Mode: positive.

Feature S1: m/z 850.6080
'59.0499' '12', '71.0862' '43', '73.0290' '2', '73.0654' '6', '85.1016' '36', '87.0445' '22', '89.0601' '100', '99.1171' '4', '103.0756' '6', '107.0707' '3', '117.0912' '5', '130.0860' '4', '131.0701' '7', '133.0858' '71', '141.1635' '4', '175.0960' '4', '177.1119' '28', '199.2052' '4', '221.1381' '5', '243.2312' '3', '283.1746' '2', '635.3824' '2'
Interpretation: Tentatively CCCCCCCCCCCOCCOCCOCCOCCOCCOCCOCCOCCOCCOCCOCCOCCOCCOCCOCCO or a related isomer (C41H84O16, [M+NH4]+). Class: Organooxygen compounds. Energy setting: 27.5.
Chance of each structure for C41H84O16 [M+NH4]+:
CCCCCCCCCCCOCCOCCOCCOCCOCCOCCOCCOCCOCCOCCOCCOCCOCCOCCOCCO: 40%
none of these: 60%
Fragment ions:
m/z 59.0499 C3H7O+
m/z 71.0862 C5H11+
m/z 73.0654 C4H9O+
m/z 85.1016 C6H13+
m/z 87.0445 C4H7O2+
m/z 89.0601 C4H9O2+
m/z 103.0756 C5H11O2+
m/z 117.0912 C6H13O2+
m/z 131.0701 C6H11O3+
m/z 133.0858 C6H13O3+
m/z 175.0960 C8H15O4+
m/z 177.1119 C8H17O4+
m/z 221.1381 C10H21O5+

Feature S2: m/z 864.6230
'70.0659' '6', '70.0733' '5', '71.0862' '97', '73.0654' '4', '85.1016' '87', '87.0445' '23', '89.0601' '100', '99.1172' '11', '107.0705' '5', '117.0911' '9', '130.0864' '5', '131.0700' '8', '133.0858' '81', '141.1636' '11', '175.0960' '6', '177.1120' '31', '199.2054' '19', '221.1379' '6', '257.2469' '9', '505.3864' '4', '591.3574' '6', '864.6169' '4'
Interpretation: Ion C42H90NO16+, likely [M+NH4]+ of C42H86O16; structure open. Class: Organooxygen compounds. Energy setting: 27.5.
Chance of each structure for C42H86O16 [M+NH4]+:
CCCCCCCCCCCCOCCOCCOCCOCCOCCOCCOCCOCCOCCOCCOCCOCCOCCOCCOCCO: 30%
none of these: 70%
Fragment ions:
m/z 71.0862 C5H11+
m/z 85.1016 C6H13+
m/z 87.0445 C4H7O2+
m/z 89.0601 C4H9O2+
m/z 99.1172 C7H15+
m/z 107.0705 C4H11O3+
m/z 117.0911 C6H13O2+
m/z 131.0700 C6H11O3+
m/z 133.0858 C6H13O3+
m/z 141.1636 C10H21+
m/z 175.0960 C8H15O4+
m/z 177.1120 C8H17O4+
m/z 199.2054 C13H27O+
m/z 221.1379 C10H21O5+
m/z 257.2469 C16H33O2+
m/z 591.3574 C26H55O14+
m/z 864.6169 C42H90NO16+ precursor

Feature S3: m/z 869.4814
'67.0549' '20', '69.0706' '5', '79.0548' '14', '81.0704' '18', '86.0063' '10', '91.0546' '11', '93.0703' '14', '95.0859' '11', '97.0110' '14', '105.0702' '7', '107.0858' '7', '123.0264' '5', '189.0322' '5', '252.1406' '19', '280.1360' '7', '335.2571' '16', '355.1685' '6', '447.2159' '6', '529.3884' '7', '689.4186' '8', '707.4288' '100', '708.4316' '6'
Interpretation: Precursor loses C6H10O5 to 707.4288. Small ions: 107.0858 C8H11+, 105.0702 C8H9+, 95.0859 C7H11+, 93.0703 C7H9+, 91.0546 C7H7+, 81.0704 C6H9+, 79.0548 C6H7+. Energy setting: 27.5.

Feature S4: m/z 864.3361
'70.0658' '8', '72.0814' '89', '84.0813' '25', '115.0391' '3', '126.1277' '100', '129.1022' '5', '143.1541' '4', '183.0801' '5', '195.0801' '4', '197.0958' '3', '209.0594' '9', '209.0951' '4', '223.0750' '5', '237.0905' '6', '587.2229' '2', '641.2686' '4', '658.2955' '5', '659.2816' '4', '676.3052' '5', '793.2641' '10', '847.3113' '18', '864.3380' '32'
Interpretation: Precursor loses NH3 to 847.3113. Small ions: 126.1277 C8H16N+, 84.0813 C5H10N+, 72.0814 C4H10N+, 70.0658 C4H8N+. Commonly read as 84.0813 (lysine or pipecolate immonium), though other structures fit. Energy setting: 27.5.

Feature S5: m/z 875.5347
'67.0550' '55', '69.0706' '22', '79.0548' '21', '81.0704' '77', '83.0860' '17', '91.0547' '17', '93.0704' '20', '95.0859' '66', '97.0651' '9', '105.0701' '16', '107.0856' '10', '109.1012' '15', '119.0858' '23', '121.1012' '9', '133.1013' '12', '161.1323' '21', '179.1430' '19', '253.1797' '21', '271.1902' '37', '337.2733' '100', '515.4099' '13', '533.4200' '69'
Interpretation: Small ions: 161.1323 C12H17+, 133.1013 C10H13+, 121.1012 C9H13+, 119.0858 C9H11+, 109.1012 C8H13+, 107.0856 C8H11+, 105.0701 C8H9+, 97.0651 C6H9O+, 95.0859 C7H11+, 93.0704 C7H9+, 91.0547 C7H7+, 83.0860 C6H11+, 81.0704 C6H9+, 79.0548 C6H7+. Commonly read as 91.0547 (benzyl or tropylium), though other structures fit. Energy setting: 27.5.

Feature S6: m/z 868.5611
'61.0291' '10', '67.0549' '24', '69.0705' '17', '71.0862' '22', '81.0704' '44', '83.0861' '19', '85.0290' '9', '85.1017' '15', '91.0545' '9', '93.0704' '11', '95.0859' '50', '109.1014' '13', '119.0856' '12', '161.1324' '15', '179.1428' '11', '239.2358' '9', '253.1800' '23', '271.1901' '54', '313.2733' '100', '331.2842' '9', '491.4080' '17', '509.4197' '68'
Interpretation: Small ions: 161.1324 C12H17+, 119.0856 C9H11+, 109.1014 C8H13+, 95.0859 C7H11+, 93.0704 C7H9+, 91.0545 C7H7+, 85.1017 C6H13+, 85.0290 C4H5O2+, 83.0861 C6H11+, 81.0704 C6H9+, 71.0862 C5H11+, 69.0705 C5H9+. Energy setting: 27.5.

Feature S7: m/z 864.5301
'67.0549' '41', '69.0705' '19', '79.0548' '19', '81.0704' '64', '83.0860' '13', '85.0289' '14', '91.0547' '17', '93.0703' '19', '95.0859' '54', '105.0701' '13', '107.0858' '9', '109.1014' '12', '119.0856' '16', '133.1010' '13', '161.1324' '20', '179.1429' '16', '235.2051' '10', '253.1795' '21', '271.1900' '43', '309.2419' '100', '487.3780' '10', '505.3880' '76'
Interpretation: Small ions: 161.1324 C12H17+, 133.1010 C10H13+, 119.0856 C9H11+, 109.1014 C8H13+, 107.0858 C8H11+, 105.0701 C8H9+, 95.0859 C7H11+, 93.0703 C7H9+, 91.0547 C7H7+, 85.0289 C4H5O2+, 83.0860 C6H11+, 81.0704 C6H9+, 79.0548 C6H7+, 69.0705 C5H9+. Commonly read as 91.0547 (benzyl or tropylium), though other structures fit. Energy setting: 27.5.

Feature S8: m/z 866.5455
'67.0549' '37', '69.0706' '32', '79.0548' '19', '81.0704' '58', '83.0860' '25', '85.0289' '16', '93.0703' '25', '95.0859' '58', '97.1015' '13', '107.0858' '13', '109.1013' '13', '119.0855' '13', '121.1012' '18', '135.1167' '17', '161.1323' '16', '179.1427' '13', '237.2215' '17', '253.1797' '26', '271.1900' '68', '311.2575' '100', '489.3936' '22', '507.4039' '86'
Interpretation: Tentative composition C43H80NO16+. Energy setting: 27.5.
Chance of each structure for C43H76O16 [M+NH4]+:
CCC(C)CC(C)CC(C)C(OC1OC(COC(C)=O)C(O)C(O)C1O)C(C)C=C(C)C(O)C(C)C=C(C)C(O)C(C)C=C(C)C(=O)OCC(O)C(O)C(O)C(O)CO: 15%
none of these: 85%
Fragment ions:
m/z 67.0549 C5H7+
m/z 69.0706 C5H9+
m/z 79.0548 C6H7+
m/z 81.0704 C6H9+
m/z 83.0860 C6H11+
m/z 85.0289 C4H5O2+
m/z 93.0703 C7H9+
m/z 95.0859 C7H11+
m/z 97.1015 C7H13+
m/z 107.0858 C8H11+
m/z 109.1013 C8H13+
m/z 119.0855 C9H11+
m/z 121.1012 C9H13+
m/z 135.1167 C10H15+
m/z 161.1323 C12H17+
m/z 179.1427 C12H19O+
m/z 237.2215 C16H29O+
m/z 253.1797 C15H25O3+
m/z 271.1900 C15H27O4+
m/z 311.2575 C19H35O3+
m/z 489.3936 C31H53O4+
m/z 507.4039 C31H55O5+

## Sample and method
Species named by the depositors: Polygonatum cyrtonema
Instrument: Q Exactive
Project: Reference metabolome of Polygonatum cyrtonema, several tissues, redundant spectra removed
